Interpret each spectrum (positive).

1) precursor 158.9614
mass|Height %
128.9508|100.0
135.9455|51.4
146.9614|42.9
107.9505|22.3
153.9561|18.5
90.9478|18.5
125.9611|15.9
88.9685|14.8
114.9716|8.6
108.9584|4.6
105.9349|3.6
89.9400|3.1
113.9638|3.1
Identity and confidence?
Likely inorganic or metal-containing ion. Retention 823 s.

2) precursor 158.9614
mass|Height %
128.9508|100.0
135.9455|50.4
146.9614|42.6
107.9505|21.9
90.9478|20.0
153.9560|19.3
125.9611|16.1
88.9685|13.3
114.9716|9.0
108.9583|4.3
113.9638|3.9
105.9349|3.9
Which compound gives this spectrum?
Likely inorganic or metal-containing ion. Retention 828 s.

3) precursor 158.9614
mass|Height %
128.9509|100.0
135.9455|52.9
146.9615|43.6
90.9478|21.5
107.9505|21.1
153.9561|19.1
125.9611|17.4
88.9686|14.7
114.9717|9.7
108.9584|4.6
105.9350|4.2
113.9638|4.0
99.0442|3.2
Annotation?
Likely inorganic or metal-containing ion. Retention 833 s.

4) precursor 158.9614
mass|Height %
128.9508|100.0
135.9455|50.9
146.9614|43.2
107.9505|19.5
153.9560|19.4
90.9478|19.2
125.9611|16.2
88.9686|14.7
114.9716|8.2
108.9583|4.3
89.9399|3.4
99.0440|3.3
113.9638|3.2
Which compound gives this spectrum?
Likely inorganic or metal-containing ion. Retention 839 s.

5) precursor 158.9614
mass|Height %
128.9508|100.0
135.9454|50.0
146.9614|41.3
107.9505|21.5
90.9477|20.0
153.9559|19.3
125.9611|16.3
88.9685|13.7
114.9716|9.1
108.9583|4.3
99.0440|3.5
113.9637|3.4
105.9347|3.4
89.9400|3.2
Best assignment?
Likely inorganic or metal-containing ion. Retention 844 s.

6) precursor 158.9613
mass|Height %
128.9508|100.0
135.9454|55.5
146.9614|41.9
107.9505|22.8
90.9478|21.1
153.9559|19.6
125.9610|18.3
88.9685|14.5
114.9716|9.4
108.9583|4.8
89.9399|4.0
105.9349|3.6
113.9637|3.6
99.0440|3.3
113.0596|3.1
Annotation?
Likely inorganic or metal-containing ion. Retention 849 s.

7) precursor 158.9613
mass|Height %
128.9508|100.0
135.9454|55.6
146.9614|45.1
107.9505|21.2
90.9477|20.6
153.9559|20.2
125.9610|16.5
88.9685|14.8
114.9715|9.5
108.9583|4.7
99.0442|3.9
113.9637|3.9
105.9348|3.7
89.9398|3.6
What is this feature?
Likely inorganic or metal-containing ion. Retention 854 s.

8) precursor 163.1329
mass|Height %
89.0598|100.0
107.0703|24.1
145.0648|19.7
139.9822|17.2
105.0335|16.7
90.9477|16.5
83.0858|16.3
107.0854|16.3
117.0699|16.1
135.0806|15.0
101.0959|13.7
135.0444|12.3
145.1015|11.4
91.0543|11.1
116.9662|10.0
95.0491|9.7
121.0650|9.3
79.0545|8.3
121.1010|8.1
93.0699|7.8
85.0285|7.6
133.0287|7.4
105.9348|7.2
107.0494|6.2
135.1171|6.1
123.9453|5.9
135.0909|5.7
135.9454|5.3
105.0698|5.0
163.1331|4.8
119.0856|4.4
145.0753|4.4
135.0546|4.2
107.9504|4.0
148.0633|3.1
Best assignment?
C8H19O3+; most likely C8H18O3 as [M+H]+. No structure assigned. Retention 856 s.

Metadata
Source given for the study: environmental samples
Mass spectrometer: Q Exactive
Study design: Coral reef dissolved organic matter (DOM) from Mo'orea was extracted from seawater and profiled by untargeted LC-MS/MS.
Material: seawater DOM (PPL extract)
Setting: coral reef, Mo'orea
Method: Q Exactive LC-MS/MS, PPL extract
Data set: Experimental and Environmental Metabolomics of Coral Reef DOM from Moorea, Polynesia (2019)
